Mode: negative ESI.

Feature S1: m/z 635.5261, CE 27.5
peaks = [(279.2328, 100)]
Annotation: Tentative composition C39H71O6-. Confidence 0.54.
Assigned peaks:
- 279.2328: C18H31O2-

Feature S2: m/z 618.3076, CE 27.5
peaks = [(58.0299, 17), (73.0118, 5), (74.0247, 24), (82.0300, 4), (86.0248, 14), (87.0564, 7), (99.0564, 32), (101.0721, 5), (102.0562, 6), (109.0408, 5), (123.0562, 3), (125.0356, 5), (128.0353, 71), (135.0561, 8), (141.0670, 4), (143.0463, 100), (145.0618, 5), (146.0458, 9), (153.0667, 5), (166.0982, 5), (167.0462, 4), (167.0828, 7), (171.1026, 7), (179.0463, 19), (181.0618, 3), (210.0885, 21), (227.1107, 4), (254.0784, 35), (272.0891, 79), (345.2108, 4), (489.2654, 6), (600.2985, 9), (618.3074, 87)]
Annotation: Small ions: 171.1026 C9H15O3-, 167.0828 C8H11N2O2-, 153.0667 C7H9N2O2-, 146.0458 C5H8NO4-, 143.0463 C5H7N2O3-, 128.0353 C5H6NO3-, 125.0356 C5H5N2O2-, 102.0562 C4H8NO2-, 101.0721 C4H9N2O-, 99.0564 C4H7N2O-, 87.0564 C3H7N2O-, 86.0248 C3H4NO2-, 74.0247 C2H4NO2-, 58.0299 C2H4NO-. Often a marker: 74.0247 (glycinate); isomers are possible. No formula scored well. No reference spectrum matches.

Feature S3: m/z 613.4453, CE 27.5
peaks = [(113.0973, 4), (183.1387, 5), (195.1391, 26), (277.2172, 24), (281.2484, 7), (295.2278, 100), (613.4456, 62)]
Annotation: Tentative formulas, best first: C31H66O9P- (score 0.82, explains 89%); C38H61O6- (score 0.18, explains 84%). If C31H66O9P-: fragments: 295.2278 C18H31O3-, 281.2484 C18H33O2-, 277.2172 C18H29O2-, 195.1391 C12H19O2-, 183.1387 C11H19O2-, 113.0973 C7H13O-. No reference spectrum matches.

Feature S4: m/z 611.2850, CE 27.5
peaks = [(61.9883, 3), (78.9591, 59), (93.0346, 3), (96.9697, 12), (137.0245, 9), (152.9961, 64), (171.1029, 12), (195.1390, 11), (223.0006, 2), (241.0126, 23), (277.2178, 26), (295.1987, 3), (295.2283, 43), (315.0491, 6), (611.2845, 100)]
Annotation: Likely the lipid PI 18:1 (C27H49O13P, [M-H]-). Confidence 0.72.
Assigned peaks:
- 611.2845: C27H48O13P- precursor
- 315.0491: C9H16O10P-
- 295.2283: C18H31O3-
- 277.2178: C18H29O2-
- 195.1390: C12H19O2-
- 171.1029: C9H15O3-
- 152.9961: C3H6O5P-
- 137.0245: C7H5O3-
- 96.9697: H2O4P-
- 93.0346: C6H5O-
- 78.9591: O3P-

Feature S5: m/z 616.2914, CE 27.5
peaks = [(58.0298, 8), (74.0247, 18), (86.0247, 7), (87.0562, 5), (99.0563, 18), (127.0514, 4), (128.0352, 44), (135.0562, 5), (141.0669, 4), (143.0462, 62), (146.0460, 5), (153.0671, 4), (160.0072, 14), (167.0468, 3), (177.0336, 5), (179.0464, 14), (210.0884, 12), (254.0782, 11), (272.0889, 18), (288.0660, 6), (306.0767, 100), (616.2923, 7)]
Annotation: Tentative composition C28H46N3O10S-. Confidence 0.56.
Assigned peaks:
- 616.2923: C28H46N3O10S- precursor
- 272.0889: C10H14N3O6-
- 254.0782: C10H12N3O5-
- 210.0884: C9H12N3O3-
- 179.0464: C8H7N2O3-
- 160.0072: C5H6NO3S-
- 153.0671: C7H9N2O2-
- 146.0460: C5H8NO4-
- 143.0462: C5H7N2O3-
- 141.0669: C6H9N2O2-
- 135.0562: C7H7N2O-
- 128.0352: C5H6NO3-
- 99.0563: C4H7N2O-
- 87.0562: C3H7N2O-
- 86.0247: C3H4NO2-
- 74.0247: C2H4NO2-
- 58.0298: C2H4NO-

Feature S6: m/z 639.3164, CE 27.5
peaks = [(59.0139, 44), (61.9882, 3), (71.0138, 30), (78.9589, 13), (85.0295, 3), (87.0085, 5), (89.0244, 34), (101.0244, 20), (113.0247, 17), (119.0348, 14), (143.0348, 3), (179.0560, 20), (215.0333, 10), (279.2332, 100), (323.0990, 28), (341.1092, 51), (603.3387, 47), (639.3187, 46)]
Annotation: Mass differences fit HCl to 603.3387. Small ions: 119.0348 C4H7O4-, 113.0247 C5H5O3-, 101.0244 C4H5O3-, 89.0244 C3H5O3-, 71.0138 C3H3O2-, 59.0139 C2H3O2-. Often a marker: 113.0247 (hexuronic acid or hexose fragment), 89.0244 (lactate); isomers are possible. No formula scored well. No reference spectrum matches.

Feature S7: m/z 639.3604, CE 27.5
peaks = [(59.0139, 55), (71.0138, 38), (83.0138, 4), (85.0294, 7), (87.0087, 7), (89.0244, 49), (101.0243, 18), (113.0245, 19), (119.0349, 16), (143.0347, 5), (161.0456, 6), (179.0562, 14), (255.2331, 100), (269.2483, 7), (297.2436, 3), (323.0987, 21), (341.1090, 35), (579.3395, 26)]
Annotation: C30H55O14-; most likely C28H52O12 as [M+CH3COO]-. No structure assigned. Confidence 0.80.
Assigned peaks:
- 579.3395: C28H51O12-
- 341.1090: C12H21O11-
- 323.0987: C12H19O10-
- 269.2483: C17H33O2-
- 255.2331: C16H31O2-
- 179.0562: C6H11O6-
- 161.0456: C6H9O5-
- 143.0347: C6H7O4-
- 119.0349: C4H7O4-
- 113.0245: C5H5O3-
- 101.0243: C4H5O3-
- 89.0244: C3H5O3-
- 87.0087: C3H3O3-
- 85.0294: C4H5O2-
- 71.0138: C3H3O2-
- 59.0139: C2H3O2-
Chance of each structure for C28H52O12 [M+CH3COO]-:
- alpha,alpha'-Trehalose 6-palmitate, CCCCCCCCCCCCCCCC(=O)OCC1OC(OC2OC(CO)C(O)C(O)C2O)C(O)C(O)C1O, p=6%
- CCCCCCCCCCCCCCCC(=O)OC1C(CO)OC(OC2(CO)OC(CO)C(O)C2O)C(O)C1O, p=5%
- none of these, p=89%

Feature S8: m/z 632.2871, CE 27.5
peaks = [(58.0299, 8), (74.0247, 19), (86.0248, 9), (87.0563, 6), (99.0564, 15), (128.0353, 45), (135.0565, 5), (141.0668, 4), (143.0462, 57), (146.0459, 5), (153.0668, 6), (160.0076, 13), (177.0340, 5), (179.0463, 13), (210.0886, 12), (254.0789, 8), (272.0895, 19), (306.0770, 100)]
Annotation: Small ions: 153.0668 C7H9N2O2-, 146.0459 C5H8NO4-, 143.0462 C5H7N2O3-, 128.0353 C5H6NO3-, 99.0564 C4H7N2O-, 87.0563 C3H7N2O-, 86.0248 C3H4NO2-, 74.0247 C2H4NO2-, 58.0299 C2H4NO-. Often a marker: 74.0247 (glycinate); isomers are possible. No formula scored well. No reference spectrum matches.

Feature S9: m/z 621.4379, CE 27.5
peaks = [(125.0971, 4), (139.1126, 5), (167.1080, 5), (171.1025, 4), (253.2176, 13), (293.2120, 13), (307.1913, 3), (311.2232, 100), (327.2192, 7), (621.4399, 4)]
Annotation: Small ions: 167.1080 C10H15O2-. Tentative formulas, best first: C37H57N4O4- (score 0.49, explains 100%). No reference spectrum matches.

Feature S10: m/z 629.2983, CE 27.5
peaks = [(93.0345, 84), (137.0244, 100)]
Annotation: Small ions: 93.0345 C6H5O-. Often a marker: 93.0345 (phenolate); isomers are possible. Tentative formulas, best first: C31H49O11S- (score 0.22, explains 96%); C34H45O11- (score 0.15, explains 92%); C35H41N4O7- (score 0.13, explains 92%). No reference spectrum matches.

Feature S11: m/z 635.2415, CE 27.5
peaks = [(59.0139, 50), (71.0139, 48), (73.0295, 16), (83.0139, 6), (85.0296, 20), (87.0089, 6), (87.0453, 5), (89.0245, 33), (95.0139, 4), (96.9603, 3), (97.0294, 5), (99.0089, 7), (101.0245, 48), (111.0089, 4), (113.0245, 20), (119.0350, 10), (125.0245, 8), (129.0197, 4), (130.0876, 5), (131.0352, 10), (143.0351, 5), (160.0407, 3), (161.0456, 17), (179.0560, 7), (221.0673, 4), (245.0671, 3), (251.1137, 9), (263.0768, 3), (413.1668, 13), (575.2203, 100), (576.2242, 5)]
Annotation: Mass differences fit C2H4O2 to 575.2203. Small ions: 161.0456 C6H9O5-, 143.0351 C6H7O4-, 131.0352 C5H7O4-, 125.0245 C6H5O3-, 119.0350 C4H7O4-, 113.0245 C5H5O3-, 101.0245 C4H5O3-, 99.0089 C4H3O3-, 89.0245 C3H5O3-, 87.0089 C3H3O3-, 85.0296 C4H5O2-, 83.0139 C4H3O2-, 73.0295 C3H5O2-, 71.0139 C3H3O2-, 59.0139 C2H3O2-. Often a marker: 161.0456 (hexose fragment), 113.0245 (hexuronic acid or hexose fragment), 89.0245 (lactate); isomers are possible. No formula scored well. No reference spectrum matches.

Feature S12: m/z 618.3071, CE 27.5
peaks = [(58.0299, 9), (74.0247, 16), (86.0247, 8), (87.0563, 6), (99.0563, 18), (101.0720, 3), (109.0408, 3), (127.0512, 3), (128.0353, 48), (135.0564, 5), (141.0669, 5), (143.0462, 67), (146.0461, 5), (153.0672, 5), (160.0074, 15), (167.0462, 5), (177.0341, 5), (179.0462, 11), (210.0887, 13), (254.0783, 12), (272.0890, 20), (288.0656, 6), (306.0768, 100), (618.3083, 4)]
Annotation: Small ions: 146.0461 C5H8NO4-, 143.0462 C5H7N2O3-, 128.0353 C5H6NO3-, 99.0563 C4H7N2O-, 87.0563 C3H7N2O-, 86.0247 C3H4NO2-, 74.0247 C2H4NO2-, 58.0299 C2H4NO-. Often a marker: 74.0247 (glycinate); isomers are possible. Tentative formulas, best first: C28H48N3O10S- (score 0.34, explains 100%). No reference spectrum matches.

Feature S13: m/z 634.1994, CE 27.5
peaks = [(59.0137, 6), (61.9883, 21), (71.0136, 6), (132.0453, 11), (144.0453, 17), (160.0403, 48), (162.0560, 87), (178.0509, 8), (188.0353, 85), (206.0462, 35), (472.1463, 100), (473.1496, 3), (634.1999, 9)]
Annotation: Mass differences fit C6H10O5 to 472.1463. Tentative formulas, best first: C26H36NO17- (score 0.86, explains 94%). If C26H36NO17-: fragment formulas: 472.1463 C20H26NO12-, 206.0462 C10H8NO4-, 188.0353 C10H6NO3-, 178.0509 C9H8NO3-, 162.0560 C9H8NO2-, 160.0403 C9H6NO2-, 144.0453 C9H6NO-, 132.0453 C8H6NO-, 71.0136 C3H3O2-, 59.0137 C2H3O2-. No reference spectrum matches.

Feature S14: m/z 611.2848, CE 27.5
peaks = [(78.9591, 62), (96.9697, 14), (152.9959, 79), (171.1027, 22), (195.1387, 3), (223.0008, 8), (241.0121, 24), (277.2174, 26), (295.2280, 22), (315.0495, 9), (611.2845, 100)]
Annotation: Likely the lipid PI 18:1 (C27H49O13P, [M-H]-). Confidence 0.72.
Assigned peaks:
- 611.2845: C27H48O13P- precursor
- 315.0495: C16H11O7-
- 295.2280: C18H31O3-
- 277.2174: C18H29O2-
- 241.0121: C6H10O8P-
- 223.0008: C6H8O7P-
- 195.1387: C12H19O2-
- 171.1027: C9H15O3-
- 152.9959: C3H6O5P-
- 96.9697: H2O4P-
- 78.9591: O3P-

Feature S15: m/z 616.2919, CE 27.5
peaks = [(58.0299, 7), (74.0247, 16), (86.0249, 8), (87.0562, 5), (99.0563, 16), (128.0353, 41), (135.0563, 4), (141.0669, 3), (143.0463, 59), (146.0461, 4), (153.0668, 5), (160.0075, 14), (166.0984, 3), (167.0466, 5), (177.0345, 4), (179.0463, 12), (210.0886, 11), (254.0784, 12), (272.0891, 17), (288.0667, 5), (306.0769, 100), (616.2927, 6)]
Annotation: Tentative composition C28H46N3O10S-. Confidence 0.56.
Assigned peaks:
- 616.2927: C28H46N3O10S- precursor
- 288.0667: C18H10NO3-
- 272.0891: C10H14N3O6-
- 254.0784: C10H12N3O5-
- 210.0886: C9H12N3O3-
- 179.0463: C8H7N2O3-
- 167.0466: C7H7N2O3-
- 160.0075: C5H6NO3S-
- 153.0668: C7H9N2O2-
- 146.0461: C5H8NO4-
- 143.0463: C5H7N2O3-
- 135.0563: C7H7N2O-
- 128.0353: C5H6NO3-
- 99.0563: C4H7N2O-
- 87.0562: C3H7N2O-
- 86.0249: C3H4NO2-
- 74.0247: C2H4NO2-
- 58.0299: C2H4NO-

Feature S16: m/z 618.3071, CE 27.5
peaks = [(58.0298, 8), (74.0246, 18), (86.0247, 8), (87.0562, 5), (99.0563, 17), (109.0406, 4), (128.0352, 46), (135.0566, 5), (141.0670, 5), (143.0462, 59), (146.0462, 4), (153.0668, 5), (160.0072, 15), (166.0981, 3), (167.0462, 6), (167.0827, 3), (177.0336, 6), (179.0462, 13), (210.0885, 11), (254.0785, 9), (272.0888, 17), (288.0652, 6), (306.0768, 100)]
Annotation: Small ions: 143.0462 C5H7N2O3-, 128.0352 C5H6NO3-, 99.0563 C4H7N2O-, 86.0247 C3H4NO2-, 74.0246 C2H4NO2-, 58.0298 C2H4NO-. Often a marker: 74.0246 (glycinate); isomers are possible. Tentative formulas, best first: C28H48N3O10S- (score 0.34, explains 100%). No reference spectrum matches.

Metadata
Organism listed for the study: Zea mays
Instrument: Q Exactive
Project: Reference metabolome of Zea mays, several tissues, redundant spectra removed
